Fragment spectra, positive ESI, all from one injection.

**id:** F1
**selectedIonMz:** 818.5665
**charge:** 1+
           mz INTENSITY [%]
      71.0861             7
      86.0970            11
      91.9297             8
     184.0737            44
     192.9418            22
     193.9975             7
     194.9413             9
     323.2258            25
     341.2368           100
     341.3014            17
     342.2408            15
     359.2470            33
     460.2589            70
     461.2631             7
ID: Low-mass fragments fit 86.0970 C5H12N+, 71.0861 C5H11+. It comes off at 6.7 min.

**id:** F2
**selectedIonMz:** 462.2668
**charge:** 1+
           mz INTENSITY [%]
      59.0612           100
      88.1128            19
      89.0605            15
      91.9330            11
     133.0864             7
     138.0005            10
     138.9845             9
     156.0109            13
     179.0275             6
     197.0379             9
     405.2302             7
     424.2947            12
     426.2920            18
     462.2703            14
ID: Losses from the precursor: HCl to 426.2920. Low-mass fragments fit 89.0605 C4H9O2+, 88.1128 C5H14N+, 59.0612 C2H7N2+. It comes off at 6.9 min.

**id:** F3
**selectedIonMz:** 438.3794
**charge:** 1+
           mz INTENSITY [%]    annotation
      59.0612             3
      60.0815             6
      89.0604            15
     102.1283           100
     103.1315             5
     133.0863             8
     239.1489            16   C10H23O6+
ID: Ion formula probably C23H52NO6+. It comes off at 8.0 min.

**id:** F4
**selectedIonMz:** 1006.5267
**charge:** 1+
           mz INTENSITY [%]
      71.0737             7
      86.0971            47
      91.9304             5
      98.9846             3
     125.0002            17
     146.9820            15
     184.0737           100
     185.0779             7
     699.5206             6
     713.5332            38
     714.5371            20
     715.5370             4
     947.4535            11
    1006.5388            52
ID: Losses from the precursor: C3H9N to 947.4535. Low-mass fragments fit 86.0971 C5H12N+. It comes off at 8.4 min.

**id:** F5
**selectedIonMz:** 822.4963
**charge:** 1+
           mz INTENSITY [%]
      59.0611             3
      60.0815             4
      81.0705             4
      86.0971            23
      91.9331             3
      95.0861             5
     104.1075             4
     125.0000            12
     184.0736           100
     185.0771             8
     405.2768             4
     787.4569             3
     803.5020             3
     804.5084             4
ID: Low-mass fragments fit 95.0861 C7H11+, 86.0971 C5H12N+. It comes off at 8.5 min.

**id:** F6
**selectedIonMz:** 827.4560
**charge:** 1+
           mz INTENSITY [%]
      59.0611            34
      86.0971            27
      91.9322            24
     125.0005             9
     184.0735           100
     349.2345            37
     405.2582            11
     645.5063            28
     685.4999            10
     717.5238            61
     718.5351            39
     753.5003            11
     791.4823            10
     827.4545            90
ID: Low-mass fragments fit 86.0971 C5H12N+, 59.0611 C2H7N2+. It comes off at 8.5 min.

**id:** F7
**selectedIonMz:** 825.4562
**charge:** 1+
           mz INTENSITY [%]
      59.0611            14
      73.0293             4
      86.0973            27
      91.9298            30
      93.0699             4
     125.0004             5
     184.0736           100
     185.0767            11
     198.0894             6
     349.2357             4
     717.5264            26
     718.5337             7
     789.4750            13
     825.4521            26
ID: Low-mass fragments fit 86.0973 C5H12N+, 59.0611 C2H7N2+. It comes off at 8.6 min.

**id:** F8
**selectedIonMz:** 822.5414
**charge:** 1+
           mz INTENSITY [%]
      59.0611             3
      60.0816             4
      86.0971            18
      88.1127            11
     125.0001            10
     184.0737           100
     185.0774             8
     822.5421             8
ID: Low-mass fragments fit 88.1127 C5H14N+, 86.0971 C5H12N+. It comes off at 9.0 min.

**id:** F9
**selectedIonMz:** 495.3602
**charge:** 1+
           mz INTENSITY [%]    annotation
      57.0708            16       C4H9+
      69.0707            28       C5H9+
      71.0863            16      C5H11+
      83.0862            22      C6H11+
      85.1019            12      C6H13+
      91.9317            11
      97.1018            22      C7H13+
     111.1174            11      C8H15+
     149.0600            37     C9H9O2+
     181.0861           100   C10H13O3+
     184.0732            14
     185.0365            28  C9H10ClO2+
     231.1383            11   C15H19O2+
     495.3599            22 C30H52ClO3+ (precursor)
ID: Ion formula probably C30H52ClO3+. It comes off at 9.3 min.

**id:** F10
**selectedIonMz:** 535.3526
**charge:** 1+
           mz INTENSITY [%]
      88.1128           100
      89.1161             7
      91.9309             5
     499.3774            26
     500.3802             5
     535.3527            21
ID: Losses from the precursor: HCl to 499.3774. Low-mass fragments fit 88.1128 C5H14N+. It comes off at 9.3 min.

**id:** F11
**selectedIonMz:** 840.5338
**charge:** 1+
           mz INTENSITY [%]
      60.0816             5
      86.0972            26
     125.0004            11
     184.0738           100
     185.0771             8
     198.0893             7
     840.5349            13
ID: Low-mass fragments fit 86.0972 C5H12N+, 60.0816 C3H10N+. It comes off at 9.6 min.

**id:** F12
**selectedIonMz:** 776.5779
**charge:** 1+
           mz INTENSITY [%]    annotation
      86.0972            14     C5H12N+
     125.0002             3
     184.0737           100
     185.0769             5
     776.5814            11 C42H83NO9P+ (precursor)
ID: C42H83NO9P+; most likely C42H82NO9P as [M+H]+. No structure assigned. It comes off at 10.2 min.

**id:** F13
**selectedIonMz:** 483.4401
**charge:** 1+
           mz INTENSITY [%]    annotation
      57.0708           100       C4H9+
      59.0611            24
      71.0863            94      C5H11+
      85.1020            85      C6H13+
      89.0605            58
      91.9277            19
      91.9340            35
     101.0604            48     C5H9O2+
     111.0444            40     C6H7O2+
     129.0546            54     C6H9O3+
     133.0862            34
     147.0653            44    C6H11O4+
     283.1765            46
     297.2429            33   C18H33O3+
ID: C30H59O4+; most likely C30H58O4 as [M+H]+. No structure assigned. Class: Fatty Acyls. It comes off at 10.4 min.
Possible structures for C30H58O4 [M+H]+ (probability): bis(10-methylundecyl) hexanedioate, CC(C)CCCCCCCCCOC(=O)CCCCC(=O)OCCCCCCCCCC(C)C, p=7% | didodecyl hexanedioate, CCCCCCCCCCCCOC(=O)CCCCC(=O)OCCCCCCCCCCCC, p=4% | other, p=89%

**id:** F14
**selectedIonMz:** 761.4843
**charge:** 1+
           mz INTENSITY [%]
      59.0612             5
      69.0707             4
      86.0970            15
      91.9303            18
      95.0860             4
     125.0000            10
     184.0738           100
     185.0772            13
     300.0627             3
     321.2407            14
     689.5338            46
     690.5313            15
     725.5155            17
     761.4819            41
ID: Low-mass fragments fit 86.0970 C5H12N+, 59.0612 C2H7N2+. It comes off at 10.4 min.

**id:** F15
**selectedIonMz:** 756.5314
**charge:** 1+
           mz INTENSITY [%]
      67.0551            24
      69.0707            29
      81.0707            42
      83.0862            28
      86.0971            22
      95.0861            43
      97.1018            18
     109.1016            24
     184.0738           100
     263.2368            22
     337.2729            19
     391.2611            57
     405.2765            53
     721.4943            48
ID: Losses from the precursor: H2O + NH3 to 721.4943. Low-mass fragments fit 109.1016 C8H13+, 97.1018 C7H13+, 95.0861 C7H11+, 86.0971 C5H12N+, 83.0862 C6H11+, 81.0707 C6H9+, 69.0707 C5H9+, 67.0551 C5H7+. It comes off at 10.7 min.

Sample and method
Source: Homo sapiens
Acquired on: Q-Exactive
Study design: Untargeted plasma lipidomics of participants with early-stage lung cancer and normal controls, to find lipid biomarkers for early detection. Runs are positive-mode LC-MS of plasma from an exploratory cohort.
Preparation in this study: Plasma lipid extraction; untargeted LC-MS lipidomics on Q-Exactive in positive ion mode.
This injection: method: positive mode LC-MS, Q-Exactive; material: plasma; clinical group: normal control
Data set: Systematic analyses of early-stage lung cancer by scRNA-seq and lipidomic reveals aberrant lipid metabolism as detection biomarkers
